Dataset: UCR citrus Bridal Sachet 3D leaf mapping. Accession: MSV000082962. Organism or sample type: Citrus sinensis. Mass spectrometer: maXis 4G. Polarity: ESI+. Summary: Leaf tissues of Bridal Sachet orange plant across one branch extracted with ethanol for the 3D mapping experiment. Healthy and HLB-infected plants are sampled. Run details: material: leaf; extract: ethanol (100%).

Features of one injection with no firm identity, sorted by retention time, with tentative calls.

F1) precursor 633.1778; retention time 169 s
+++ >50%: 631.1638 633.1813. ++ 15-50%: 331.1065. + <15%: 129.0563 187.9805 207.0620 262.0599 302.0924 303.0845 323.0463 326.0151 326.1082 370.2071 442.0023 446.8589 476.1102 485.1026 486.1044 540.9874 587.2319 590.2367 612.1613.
Tentative composition C28H34NaO15+.

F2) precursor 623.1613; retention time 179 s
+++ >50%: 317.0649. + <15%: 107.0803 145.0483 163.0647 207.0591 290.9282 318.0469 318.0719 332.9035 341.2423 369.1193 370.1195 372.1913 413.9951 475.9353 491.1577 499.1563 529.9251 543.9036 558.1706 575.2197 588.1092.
Tentative composition C28H31O16+.
Fragment ions: 145.0483: C6H9O4+; 317.0649: C16H13O7+; 369.1193: C17H21O9+; 491.1577: C24H27O11+ (loss of C4H4O5); 499.1563: C26H27O10+ (loss of C2H4O6)

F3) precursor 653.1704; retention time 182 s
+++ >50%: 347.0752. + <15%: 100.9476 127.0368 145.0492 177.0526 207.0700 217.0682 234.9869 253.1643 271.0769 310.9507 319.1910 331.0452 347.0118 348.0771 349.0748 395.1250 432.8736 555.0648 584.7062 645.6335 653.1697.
Tentative composition C29H33O17+.
Fragment ions: 145.0492: C6H9O4+; 177.0526: C10H9O3+; 217.0682: C9H13O6+; 271.0769: C19H11O2+; 319.1910: C19H27O4+; 331.0452: C16H11O8+; 347.0752: C17H15O8+; 349.0748: C13H17O11+; 395.1250: C26H19O4+; 555.0648: C22H19O17+ (loss of C7H14); 653.1697: C29H33O17+ precursor

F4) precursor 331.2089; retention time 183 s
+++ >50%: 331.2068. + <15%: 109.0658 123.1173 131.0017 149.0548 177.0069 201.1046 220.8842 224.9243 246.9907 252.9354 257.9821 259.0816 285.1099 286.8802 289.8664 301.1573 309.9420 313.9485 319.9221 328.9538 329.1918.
Tentative composition C15H32NaO6+. Another ion of the same compound would help confirm this.

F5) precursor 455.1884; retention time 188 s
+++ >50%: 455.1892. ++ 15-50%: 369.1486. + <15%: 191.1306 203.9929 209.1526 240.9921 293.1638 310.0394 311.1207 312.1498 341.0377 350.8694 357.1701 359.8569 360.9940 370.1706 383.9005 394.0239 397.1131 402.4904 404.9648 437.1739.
Tentative composition C20H32NaO10+. This scan alone may not settle the call.

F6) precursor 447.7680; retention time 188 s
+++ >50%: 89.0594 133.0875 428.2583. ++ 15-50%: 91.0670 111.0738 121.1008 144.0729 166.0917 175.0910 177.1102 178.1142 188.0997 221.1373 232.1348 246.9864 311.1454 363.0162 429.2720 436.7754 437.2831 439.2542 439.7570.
Small ions: 121.1008 C9H13+, 89.0594 C4H9O2+. Possible markers: 89.0594 (polyethylene glycol unit).

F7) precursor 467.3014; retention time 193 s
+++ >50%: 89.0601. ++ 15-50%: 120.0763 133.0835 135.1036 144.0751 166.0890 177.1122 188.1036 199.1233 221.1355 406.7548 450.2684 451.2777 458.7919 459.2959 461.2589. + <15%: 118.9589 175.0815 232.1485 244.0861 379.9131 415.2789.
Small ions: 144.0751 C5H10N3O2+, 89.0601 C4H9O2+. Possible markers: 89.0601 (polyethylene glycol unit).

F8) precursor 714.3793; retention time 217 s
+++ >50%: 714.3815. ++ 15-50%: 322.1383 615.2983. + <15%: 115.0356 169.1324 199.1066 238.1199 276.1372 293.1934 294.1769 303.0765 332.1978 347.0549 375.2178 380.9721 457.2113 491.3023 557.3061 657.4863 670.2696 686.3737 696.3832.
Likely formula C35H51N7O9 ([M+H]+, ion C35H52N7O9+). Class: Carboxylic acids and derivatives. This scan alone may not settle the call.
Fragment ions: 169.1324: C9H17N2O+; 199.1066: C9H15N2O3+; 276.1372: C19H18NO+; 294.1769: C10H24N5O5+; 615.2983: C31H43N4O9+ (loss of C4H9N3); 714.3815: C35H52N7O9+ precursor
Possible structures for C35H51N7O9 [M+H]+ (probability): CC(C)C1NC(=O)C2CCCN2C(=O)C(C(C)C)NC(=O)C2CCCN2C(=O)C(C(C)O)NC(=O)CNC(=O)C(Cc2ccc(O)cc2)NC1=O (in silico): 19%; none of these: 81%
